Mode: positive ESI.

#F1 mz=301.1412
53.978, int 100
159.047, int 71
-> Ion formula probably C16H22NaO4+. A better scan would help confirm this. Much of the strong signal is not assigned to this ion. RT 659 s.

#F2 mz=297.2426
55.018, int 54 = C3H3O+
55.054, int 100 = C4H7+
57.034, int 9 = C3H5O+
57.069, int 12 = C4H9+
65.039, int 5 = C5H5+
67.054, int 83 = C5H7+
69.032, int 4
69.069, int 22 = C5H9+
71.086, int 3
77.039, int 4 = C6H5+
78.085, int 3
79.054, int 19 = C6H7+
81.069, int 67 = C6H9+
83.049, int 12 = C5H7O+
91.054, int 6 = C7H7+
93.070, int 8 = C7H9+
95.086, int 43 = C7H11+
97.065, int 4
97.102, int 4
107.085, int 8 = C8H11+
109.101, int 4
121.100, int 6
125.115, int 5
149.132, int 3
-> A weak lead: FA 18:2;O, C18H32O3, [M+H]+. (p = 0.66). RT 655 s.

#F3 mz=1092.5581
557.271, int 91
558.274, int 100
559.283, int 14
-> Ion formula probably C52H86NO23+. Much of the strong signal is not assigned to this ion. RT 675 s.

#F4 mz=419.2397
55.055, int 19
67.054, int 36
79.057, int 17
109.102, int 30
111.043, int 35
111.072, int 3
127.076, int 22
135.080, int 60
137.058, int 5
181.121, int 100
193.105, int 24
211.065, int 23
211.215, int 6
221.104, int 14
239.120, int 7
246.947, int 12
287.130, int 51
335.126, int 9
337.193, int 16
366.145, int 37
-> By mass alone: 109.102 C8H13+, 67.054 C5H7+, 55.055 C4H7+. RT 655 s.

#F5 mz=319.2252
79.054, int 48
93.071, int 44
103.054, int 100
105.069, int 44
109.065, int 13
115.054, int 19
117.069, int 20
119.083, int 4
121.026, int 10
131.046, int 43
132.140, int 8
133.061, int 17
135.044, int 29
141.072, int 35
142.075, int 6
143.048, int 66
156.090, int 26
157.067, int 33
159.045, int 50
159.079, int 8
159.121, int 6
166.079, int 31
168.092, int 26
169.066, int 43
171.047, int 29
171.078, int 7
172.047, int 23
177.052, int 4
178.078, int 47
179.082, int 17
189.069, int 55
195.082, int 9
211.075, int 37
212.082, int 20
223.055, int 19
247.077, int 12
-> Ion formula C18H32NaO3+; adduct and structure open. This ion alone may not settle the call. RT 655 s.

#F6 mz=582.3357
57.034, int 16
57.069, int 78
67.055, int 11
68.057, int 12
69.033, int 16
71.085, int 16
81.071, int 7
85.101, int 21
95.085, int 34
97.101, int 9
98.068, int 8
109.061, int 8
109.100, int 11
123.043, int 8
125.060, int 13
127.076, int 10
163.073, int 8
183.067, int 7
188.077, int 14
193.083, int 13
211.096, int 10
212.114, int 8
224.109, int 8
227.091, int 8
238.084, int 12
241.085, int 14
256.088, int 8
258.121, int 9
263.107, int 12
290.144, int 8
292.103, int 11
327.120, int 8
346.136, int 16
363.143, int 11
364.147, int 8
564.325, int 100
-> Ion C31H49O10+, likely [M+H]+ of C31H48O10; structure open. What was isolated is the M+1 isotope of that ion. (p = 0.86). RT 632 s.

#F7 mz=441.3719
69.070, int 33 = C5H9+
81.070, int 36 = C6H9+
93.070, int 42 = C7H9+
95.086, int 81 = C7H11+
97.063, int 10
97.101, int 36 = C7H13+
107.084, int 23
109.065, int 10 = C7H9O+
109.102, int 100 = C8H13+
117.069, int 8
119.086, int 17 = C9H11+
121.101, int 60 = C9H13+
123.079, int 9 = C8H11O+
123.115, int 16
133.100, int 24
135.081, int 9 = C9H11O+
135.117, int 22 = C10H15+
147.115, int 28
149.132, int 79 = C11H17+
159.117, int 20 = C12H15+
161.131, int 23
163.150, int 26
165.126, int 9 = C11H17O+
171.073, int 9
173.132, int 21 = C13H17+
175.149, int 33
177.162, int 11
181.157, int 17
187.149, int 14 = C14H19+
191.181, int 18
201.165, int 10
219.172, int 10
227.178, int 16 = C17H23+
241.197, int 19
259.245, int 12
304.215, int 11
-> Ion C30H49O2+, likely [M+H]+ of C30H48O2; structure open. Likely class: Prenol lipids. (p = 0.80). RT 640 s.
Ranked candidates for C30H48O2 [M+H]+: allobetulone, CC1(C)CCC23CCC4(C)C(CCC5C6(C)CCC(=O)C(C)(C)C6CCC54C)C2C1OC3 (8%); Canophyllal, CC1C(=O)CCC2C1(C)CCC1C2(C)CCC2(C)C3CC(C)(C)CCC3(C=O)CCC12C (6%); something else (86%)

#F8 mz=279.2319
55.018, int 95 = C3H3O+
55.054, int 24 = C4H7+
56.964, int 17
57.069, int 30 = C4H9+
65.038, int 17 = C5H5+
65.071, int 4
67.053, int 43 = C5H7+
69.069, int 33
79.054, int 22 = C6H7+
81.070, int 88 = C6H9+
83.049, int 15 = C5H7O+
83.084, int 14
91.054, int 36 = C7H7+
93.035, int 7
107.087, int 5
109.099, int 9
121.029, int 24
131.004, int 10
147.143, int 5
149.023, int 100
-> Ion formula C18H31O2+; adduct and structure open. Likely class: Fatty Acyls. (p = 1.00). RT 670 s.

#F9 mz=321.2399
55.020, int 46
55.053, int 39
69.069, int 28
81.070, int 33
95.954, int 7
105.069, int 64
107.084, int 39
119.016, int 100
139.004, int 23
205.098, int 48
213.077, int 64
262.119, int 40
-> By mass alone: 81.070 C6H9+, 69.069 C5H9+. RT 639 s.

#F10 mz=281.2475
55.054, int 100 = C4H7+
57.070, int 10 = C4H9+
67.053, int 47 = C5H7+
69.070, int 43 = C5H9+
71.049, int 6 = C4H7O+
77.038, int 10 = C6H5+
79.054, int 27 = C6H7+
81.069, int 50 = C6H9+
83.085, int 26 = C6H11+
91.054, int 16 = C7H7+
93.069, int 21 = C7H9+
95.084, int 21
97.064, int 8 = C6H9O+
97.098, int 5
105.069, int 11 = C8H9+
107.084, int 6 = C8H11+
123.115, int 6
147.116, int 5
-> Ion formula C18H33O2+; adduct and structure open. Likely class: Fatty Acyls. (p = 1.00). RT 646 s.

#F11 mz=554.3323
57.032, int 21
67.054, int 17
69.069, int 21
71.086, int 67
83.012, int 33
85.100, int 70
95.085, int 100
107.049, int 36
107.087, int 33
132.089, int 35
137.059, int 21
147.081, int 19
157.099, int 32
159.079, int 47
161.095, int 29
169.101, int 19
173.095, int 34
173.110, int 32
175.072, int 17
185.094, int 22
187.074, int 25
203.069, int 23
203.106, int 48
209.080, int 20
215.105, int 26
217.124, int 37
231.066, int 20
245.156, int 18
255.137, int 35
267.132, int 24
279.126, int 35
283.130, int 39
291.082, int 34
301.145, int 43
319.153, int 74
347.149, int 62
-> By mass alone: 169.101 C13H13+, 107.049 C7H7O+, 95.085 C7H11+, 83.012 C4H3O2+, 67.054 C5H7+. RT 682 s.

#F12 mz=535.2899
69.034, int 21
85.100, int 48 = C6H13+
97.065, int 44 = C6H9O+
101.024, int 26 = C4H5O3+
107.084, int 26
121.065, int 37 = C8H9O+
125.059, int 27 = C7H9O2+
129.068, int 22
133.061, int 23
137.059, int 42 = C8H9O2+
147.082, int 55
153.052, int 30
155.085, int 35 = C12H11+
159.117, int 28 = C12H15+
161.060, int 46 = C10H9O2+
163.075, int 44 = C10H11O2+
169.100, int 25
175.111, int 38 = C12H15O+
177.054, int 28 = C10H9O3+
185.098, int 68
187.073, int 27
189.089, int 21
193.086, int 100 = C11H13O3+
203.108, int 33
209.095, int 23 = C15H13O+
211.074, int 25
213.091, int 66 = C14H13O2+
213.127, int 37 = C15H17O+
217.049, int 47 = C12H9O4+
221.078, int 38
225.089, int 24
231.102, int 74
241.084, int 27
249.111, int 58 = C14H17O4+
253.120, int 24
271.135, int 31
-> Ion formula probably C29H43O9+. (p = 0.84). RT 645 s.

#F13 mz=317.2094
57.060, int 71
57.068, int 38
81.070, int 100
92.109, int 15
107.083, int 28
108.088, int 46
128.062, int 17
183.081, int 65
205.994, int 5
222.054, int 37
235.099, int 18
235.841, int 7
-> Ion formula C18H30NaO3+; adduct and structure open. This ion alone may not settle the call. Much of the strong signal is not assigned to this ion. RT 640 s.

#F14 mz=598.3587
57.069, int 50 = C4H9+
71.085, int 19 = C5H11+
81.070, int 15 = C6H9+
83.085, int 28 = C6H11+
95.085, int 35 = C7H11+
109.101, int 53 = C8H13+
111.043, int 14 = C6H7O2+
135.079, int 21
137.059, int 23 = C8H9O2+
161.096, int 20 = C11H13O+
163.076, int 17 = C10H11O2+
169.048, int 22
177.090, int 16
183.174, int 42 = C12H23O+
187.074, int 29 = C12H11O2+
191.071, int 14
201.091, int 14 = C13H13O2+
207.102, int 45 = C12H15O3+
209.131, int 13 = C16H17+
213.089, int 21
225.131, int 15
233.118, int 15
238.083, int 25 = C12H14O5+•
239.091, int 32 = C12H15O5+
239.108, int 16
273.148, int 24 = C17H21O3+
281.117, int 25 = C18H17O3+
287.129, int 18 = C20H17NO+•
299.125, int 32
301.144, int 13 = C18H21O4+
319.119, int 13 = C20H17NO3+•
327.121, int 33 = C19H19O5+
345.133, int 51
363.142, int 36
381.153, int 18 = C19H25O8+
563.321, int 100 = C31H47O9+ (H2O + NH3 lost)
-> Ion formula probably C31H52NO10+. (p = 0.60). RT 632 s.

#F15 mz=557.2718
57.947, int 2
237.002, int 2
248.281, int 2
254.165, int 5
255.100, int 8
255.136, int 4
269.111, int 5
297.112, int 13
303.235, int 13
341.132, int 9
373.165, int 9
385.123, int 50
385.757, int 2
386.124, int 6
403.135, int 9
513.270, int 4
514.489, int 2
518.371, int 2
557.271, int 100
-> Ion formula probably C29H42NaO9+. RT 674 s.

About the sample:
Organism or sample type: Austrobuxus carunculatus
Preparation in this study: Fruit extracted with ethyl acetate; Agilent 6540 Q-TOF LC-MS/MS, DDA, positive ionisation.
Study design: Ethyl acetate extract of Austrobuxus carunculatus fruit was analysed by data-dependent LC-MS/MS in positive ionisation mode for natural product profiling. No comparison groups are defined.
Method: Agilent 6540 Q-TOF, DDA, positive mode
Extract: ethyl acetate
Material: fruit
Data set: Austrobuxus carunculatus submission
